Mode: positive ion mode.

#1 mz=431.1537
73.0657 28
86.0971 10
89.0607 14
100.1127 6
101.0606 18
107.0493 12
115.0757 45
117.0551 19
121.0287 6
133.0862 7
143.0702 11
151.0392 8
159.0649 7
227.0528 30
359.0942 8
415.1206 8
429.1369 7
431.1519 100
Losses from the precursor: C12H20O10 to 107.0493. Low-mass fragments fit 117.0551 C5H9O3+, 101.0606 C5H9O2+, 100.1127 C6H14N+, 89.0607 C4H9O2+, 86.0971 C5H12N+, 73.0657 C4H9O+. Possible markers: 89.0607 (polyethylene glycol unit), 86.0971 (leucine or isoleucine immonium). No formula scored well. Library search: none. Retention time: 230 s.

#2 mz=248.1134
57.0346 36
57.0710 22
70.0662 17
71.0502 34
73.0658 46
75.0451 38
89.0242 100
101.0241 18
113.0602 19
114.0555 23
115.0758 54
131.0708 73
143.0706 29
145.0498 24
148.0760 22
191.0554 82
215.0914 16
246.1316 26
Low-mass fragments fit 114.0555 C5H8NO2+, 101.0241 C4H5O3+, 89.0242 C3H5O3+, 75.0451 C3H7O2+, 73.0658 C4H9O+, 71.0502 C4H7O+, 70.0662 C4H8N+, 57.0710 C4H9+, 57.0346 C3H5O+. Possible markers: 70.0662 (proline immonium). No formula scored well. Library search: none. Retention time: 231 s.

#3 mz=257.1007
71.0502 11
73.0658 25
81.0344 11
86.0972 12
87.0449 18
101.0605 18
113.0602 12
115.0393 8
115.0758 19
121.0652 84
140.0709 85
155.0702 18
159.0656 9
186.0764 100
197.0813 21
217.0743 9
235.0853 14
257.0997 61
Losses from the precursor: C2H4O2 to 197.0813. Low-mass fragments fit 115.0393 C5H7O3+, 101.0605 C5H9O2+, 87.0449 C4H7O2+, 86.0972 C5H12N+, 81.0344 C5H5O+, 73.0658 C4H9O+, 71.0502 C4H7O+. No formula scored well. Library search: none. Retention time: 230 s.

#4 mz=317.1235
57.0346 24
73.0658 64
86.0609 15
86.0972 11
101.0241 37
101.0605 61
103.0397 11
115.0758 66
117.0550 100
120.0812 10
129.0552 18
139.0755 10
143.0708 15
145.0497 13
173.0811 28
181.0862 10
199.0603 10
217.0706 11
Low-mass fragments fit 120.0812 C8H10N+, 117.0550 C5H9O3+, 103.0397 C4H7O3+, 101.0605 C5H9O2+, 101.0241 C4H5O3+, 86.0972 C5H12N+, 86.0609 C4H8NO+, 73.0658 C4H9O+, 57.0346 C3H5O+. No formula scored well. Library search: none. Retention time: 237 s.

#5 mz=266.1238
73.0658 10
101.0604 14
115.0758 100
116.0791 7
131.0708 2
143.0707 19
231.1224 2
Best ion formula, uncertain: C10H20NO7+. Confidence 0.53. Retention time: 229 s.
Peak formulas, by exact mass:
- m/z 73.0658 C4H9O+
- m/z 101.0604 C5H9O2+
- m/z 115.0758 C6H11O2+

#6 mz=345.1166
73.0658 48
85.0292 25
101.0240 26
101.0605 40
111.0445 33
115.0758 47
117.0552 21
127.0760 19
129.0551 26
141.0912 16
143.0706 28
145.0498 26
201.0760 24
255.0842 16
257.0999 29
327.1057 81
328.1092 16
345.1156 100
Best ion formula, uncertain: C13H22NaO9+. Confidence 0.68. Retention time: 237 s.
Peak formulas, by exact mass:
- m/z 73.0658 C4H9O+
- m/z 85.0292 C4H5O2+
- m/z 101.0240 C4H5O3+
- m/z 101.0605 C5H9O2+
- m/z 111.0445 C6H7O2+
- m/z 115.0758 C6H11O2+
- m/z 117.0552 C5H9O3+
- m/z 127.0760 C7H11O2+
- m/z 129.0551 C6H9O3+
- m/z 141.0912 C8H13O2+
- m/z 145.0498 C6H9O4+
- m/z 201.0760 C9H13O5+
- m/z 255.0842 C10H16NaO6+ loss of C3H6O3
- m/z 257.0999 C10H18NaO6+ loss of C3H4O3
- m/z 327.1057 C13H20NaO8+ loss of H2O
- m/z 345.1156 C13H22NaO9+ (precursor)

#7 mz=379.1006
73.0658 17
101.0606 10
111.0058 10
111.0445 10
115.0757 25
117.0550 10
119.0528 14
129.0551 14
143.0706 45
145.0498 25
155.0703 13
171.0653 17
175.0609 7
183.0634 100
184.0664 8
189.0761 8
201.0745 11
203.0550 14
Low-mass fragments fit 117.0550 C5H9O3+, 101.0606 C5H9O2+, 73.0658 C4H9O+. Candidate ion formulas, none certain: C16H20NaO9+ 0.16. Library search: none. Retention time: 229 s.

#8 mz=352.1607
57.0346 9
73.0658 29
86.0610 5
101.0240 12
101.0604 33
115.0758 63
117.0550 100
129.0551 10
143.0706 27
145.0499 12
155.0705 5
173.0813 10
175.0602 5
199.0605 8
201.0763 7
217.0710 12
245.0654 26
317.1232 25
Candidate ion formulas, none certain: C14H26NO9+ 0.67. Under C14H26NO9+: main product ions: 317.1232 C14H21O8+, 217.0710 C9H13O6+, 201.0763 C9H13O5+, 175.0602 C7H11O5+, 173.0813 C8H13O4+, 155.0705 C8H11O3+, 145.0499 C6H9O4+, 129.0551 C6H9O3+, 117.0550 C5H9O3+, 115.0758 C6H11O2+, 101.0604 C5H9O2+, 101.0240 C4H5O3+, 73.0658 C4H9O+, 57.0346 C3H5O+. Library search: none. Retention time: 229 s.

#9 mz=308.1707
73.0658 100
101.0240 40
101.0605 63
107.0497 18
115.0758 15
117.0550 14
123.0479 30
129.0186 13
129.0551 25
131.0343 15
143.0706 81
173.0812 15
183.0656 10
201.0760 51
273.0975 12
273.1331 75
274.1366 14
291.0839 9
Low-mass fragments fit 117.0550 C5H9O3+, 101.0605 C5H9O2+, 101.0240 C4H5O3+, 73.0658 C4H9O+. Candidate ion formulas, none certain: C13H26NO7+ 0.49. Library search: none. Retention time: 236 s.

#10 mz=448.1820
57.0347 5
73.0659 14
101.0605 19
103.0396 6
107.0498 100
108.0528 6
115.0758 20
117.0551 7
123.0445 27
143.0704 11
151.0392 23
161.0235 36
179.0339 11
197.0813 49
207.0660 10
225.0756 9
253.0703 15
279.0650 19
Low-mass fragments fit 117.0551 C5H9O3+, 103.0396 C4H7O3+, 101.0605 C5H9O2+, 73.0659 C4H9O+, 57.0347 C3H5O+. No formula scored well. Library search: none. Retention time: 234 s.

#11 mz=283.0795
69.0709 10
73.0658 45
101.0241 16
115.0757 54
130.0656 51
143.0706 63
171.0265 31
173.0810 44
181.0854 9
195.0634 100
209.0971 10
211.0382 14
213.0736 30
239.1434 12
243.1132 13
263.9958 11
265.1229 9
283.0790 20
Best ion formula, uncertain: C11H16NaO7+. This ion alone may not settle the call. Confidence 0.67. Retention time: 235 s.
Peak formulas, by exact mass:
- m/z 69.0709 C5H9+
- m/z 73.0658 C4H9O+
- m/z 101.0241 C4H5O3+
- m/z 115.0757 C6H11O2+
- m/z 171.0265 C5H8NaO5+
- m/z 173.0810 C8H13O4+
- m/z 195.0634 C8H12NaO4+ loss of C3H4O3
- m/z 213.0736 C8H14NaO5+ loss of C3H2O2
- m/z 283.0790 C11H16NaO7+ (precursor)

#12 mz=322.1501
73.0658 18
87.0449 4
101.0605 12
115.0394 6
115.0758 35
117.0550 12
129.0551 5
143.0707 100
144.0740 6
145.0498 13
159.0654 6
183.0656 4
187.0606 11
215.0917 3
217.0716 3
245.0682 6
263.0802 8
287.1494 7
Best ion formula, uncertain: C13H24NO8+. Confidence 0.55. Retention time: 234 s.
Peak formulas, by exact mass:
- m/z 73.0658 C4H9O+
- m/z 101.0605 C5H9O2+
- m/z 115.0394 C5H7O3+
- m/z 115.0758 C6H11O2+
- m/z 117.0550 C5H9O3+
- m/z 129.0551 C6H9O3+
- m/z 145.0498 C6H9O4+
- m/z 159.0654 C7H11O4+
- m/z 187.0606 C8H11O5+
- m/z 245.0682 C10H13O7+ loss of C3H11NO

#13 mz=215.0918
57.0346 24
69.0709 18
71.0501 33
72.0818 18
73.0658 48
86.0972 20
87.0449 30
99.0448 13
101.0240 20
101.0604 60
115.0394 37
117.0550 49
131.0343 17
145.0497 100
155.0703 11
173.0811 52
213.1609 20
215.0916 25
Losses from the precursor: C2H2O to 173.0811, C2H4O2 to 155.0703. Low-mass fragments fit 117.0550 C5H9O3+, 115.0394 C5H7O3+, 101.0604 C5H9O2+, 101.0240 C4H5O3+, 99.0448 C5H7O2+, 87.0449 C4H7O2+, 73.0658 C4H9O+, 72.0818 C4H10N+, 71.0501 C4H7O+, 69.0709 C5H9+, 57.0346 C3H5O+. No formula scored well. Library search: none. Retention time: 237 s.

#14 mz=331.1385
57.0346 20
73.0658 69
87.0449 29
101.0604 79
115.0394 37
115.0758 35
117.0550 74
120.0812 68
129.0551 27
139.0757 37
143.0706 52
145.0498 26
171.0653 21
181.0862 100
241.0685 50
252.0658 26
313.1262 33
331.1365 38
Low-mass fragments fit 120.0812 C8H10N+, 117.0550 C5H9O3+, 115.0394 C5H7O3+, 101.0604 C5H9O2+, 87.0449 C4H7O2+, 73.0658 C4H9O+, 57.0346 C3H5O+. Possible markers: 120.0812 (phenylalanine immonium). Candidate ion formulas, none certain: C16H19N4O4+ 0.10. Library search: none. Retention time: 233 s.

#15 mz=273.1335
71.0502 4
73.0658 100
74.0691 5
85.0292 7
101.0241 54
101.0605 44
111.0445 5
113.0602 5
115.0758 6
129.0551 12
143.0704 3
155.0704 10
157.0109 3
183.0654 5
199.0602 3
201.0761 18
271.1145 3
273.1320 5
Candidate ion formulas, none certain: C13H21O6+ 0.77. The first would be C13H20O6 as [M+H]+. Under C13H21O6+: fragment formulas: 201.0761 C9H13O5+, 183.0654 C9H11O4+, 155.0704 C8H11O3+, 129.0551 C6H9O3+, 115.0758 C6H11O2+, 113.0602 C6H9O2+, 111.0445 C6H7O2+, 101.0605 C5H9O2+, 101.0241 C4H5O3+, 85.0292 C4H5O2+, 73.0658 C4H9O+. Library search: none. Retention time: 234 s.

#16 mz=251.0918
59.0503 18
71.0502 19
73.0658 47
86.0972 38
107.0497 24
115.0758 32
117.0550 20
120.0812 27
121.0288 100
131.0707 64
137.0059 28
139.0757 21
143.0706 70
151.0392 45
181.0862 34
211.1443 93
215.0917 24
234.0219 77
Low-mass fragments fit 120.0812 C8H10N+, 117.0550 C5H9O3+, 86.0972 C5H12N+, 73.0658 C4H9O+, 71.0502 C4H7O+, 59.0503 C3H7O+. Possible markers: 120.0812 (phenylalanine immonium), 86.0972 (leucine or isoleucine immonium). No formula scored well. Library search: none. Retention time: 233 s.

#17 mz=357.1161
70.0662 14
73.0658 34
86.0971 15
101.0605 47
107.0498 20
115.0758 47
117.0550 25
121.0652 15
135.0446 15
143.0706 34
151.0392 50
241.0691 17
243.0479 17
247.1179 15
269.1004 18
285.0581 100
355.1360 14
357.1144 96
Low-mass fragments fit 117.0550 C5H9O3+, 101.0605 C5H9O2+, 86.0971 C5H12N+, 73.0658 C4H9O+, 70.0662 C4H8N+. No formula scored well. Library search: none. Retention time: 237 s.

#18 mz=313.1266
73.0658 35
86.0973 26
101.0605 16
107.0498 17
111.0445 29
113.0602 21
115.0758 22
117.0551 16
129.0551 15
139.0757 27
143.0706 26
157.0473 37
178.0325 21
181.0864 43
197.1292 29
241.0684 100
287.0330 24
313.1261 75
Losses from the precursor: C5H8O4 to 181.0864. Low-mass fragments fit 117.0551 C5H9O3+, 101.0605 C5H9O2+, 86.0973 C5H12N+, 73.0658 C4H9O+. Possible markers: 86.0973 (leucine or isoleucine immonium). No formula scored well. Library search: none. Retention time: 234 s.

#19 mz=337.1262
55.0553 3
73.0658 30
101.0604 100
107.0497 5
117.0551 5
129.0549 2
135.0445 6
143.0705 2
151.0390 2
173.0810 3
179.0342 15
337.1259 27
Low-mass fragments fit 101.0604 C5H9O2+, 73.0658 C4H9O+. Candidate ion formulas, none certain: C17H21O7+ 0.39. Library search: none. Retention time: 238 s.

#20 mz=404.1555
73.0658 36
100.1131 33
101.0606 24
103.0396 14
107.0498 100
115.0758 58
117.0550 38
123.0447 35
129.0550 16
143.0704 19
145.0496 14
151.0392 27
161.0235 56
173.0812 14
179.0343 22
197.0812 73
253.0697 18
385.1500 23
Candidate ion formulas, none certain: C17H26NO10+ 0.79. Under C17H26NO10+: fragments: 197.0812 C10H13O4+, 179.0343 C9H7O4+, 173.0812 C8H13O4+, 161.0235 C9H5O3+, 151.0392 C8H7O3+, 145.0496 C6H9O4+, 129.0550 C6H9O3+, 123.0447 C7H7O2+, 117.0550 C5H9O3+, 115.0758 C6H11O2+, 107.0498 C7H7O+, 103.0396 C4H7O3+, 101.0606 C5H9O2+, 73.0658 C4H9O+. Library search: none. Retention time: 240 s.

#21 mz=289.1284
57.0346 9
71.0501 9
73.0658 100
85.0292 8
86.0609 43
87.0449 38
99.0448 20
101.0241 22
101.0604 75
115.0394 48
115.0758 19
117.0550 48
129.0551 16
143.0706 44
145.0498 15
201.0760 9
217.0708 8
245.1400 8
Low-mass fragments fit 117.0550 C5H9O3+, 115.0394 C5H7O3+, 101.0604 C5H9O2+, 101.0241 C4H5O3+, 99.0448 C5H7O2+, 87.0449 C4H7O2+, 86.0609 C4H8NO+, 85.0292 C4H5O2+, 73.0658 C4H9O+, 71.0501 C4H7O+, 57.0346 C3H5O+. No formula scored well. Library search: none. Retention time: 240 s.

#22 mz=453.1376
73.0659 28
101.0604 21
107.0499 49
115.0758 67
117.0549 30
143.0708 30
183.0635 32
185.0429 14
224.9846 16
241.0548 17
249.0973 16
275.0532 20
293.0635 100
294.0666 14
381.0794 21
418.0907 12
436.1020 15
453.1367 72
Low-mass fragments fit 117.0549 C5H9O3+, 107.0499 C7H7O+, 73.0659 C4H9O+. No formula scored well. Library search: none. Retention time: 235 s.

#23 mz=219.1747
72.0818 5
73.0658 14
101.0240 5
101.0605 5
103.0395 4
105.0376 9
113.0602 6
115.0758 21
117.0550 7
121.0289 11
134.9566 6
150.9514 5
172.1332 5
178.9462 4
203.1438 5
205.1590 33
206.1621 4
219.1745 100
Best ion formula, uncertain: C15H23O+. Retention time: 237 s.

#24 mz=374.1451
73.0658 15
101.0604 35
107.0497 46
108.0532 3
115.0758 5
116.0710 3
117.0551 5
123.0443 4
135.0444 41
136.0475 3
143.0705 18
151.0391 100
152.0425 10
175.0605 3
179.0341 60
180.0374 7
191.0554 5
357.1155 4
Low-mass fragments fit 101.0604 C5H9O2+, 73.0658 C4H9O+. No formula scored well. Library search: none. Retention time: 239 s.

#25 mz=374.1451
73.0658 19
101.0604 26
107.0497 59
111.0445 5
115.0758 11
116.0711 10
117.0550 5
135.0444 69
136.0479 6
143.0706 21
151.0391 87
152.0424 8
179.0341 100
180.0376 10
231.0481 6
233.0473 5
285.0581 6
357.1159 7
Low-mass fragments fit 117.0550 C5H9O3+, 116.0711 C5H10NO2+, 73.0658 C4H9O+. No formula scored well. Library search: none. Retention time: 228 s.

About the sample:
Source: Fusarium fujikuroi
Acquired on: Q Exactive
This injection: medium: high-nitrogen ICI medium (60 mM NH4NO3); treatment: conditioned medium of R. solanacearum ΔrmyA mutant (no ralsolamycin); material: culture extract
Data set: Fusarium
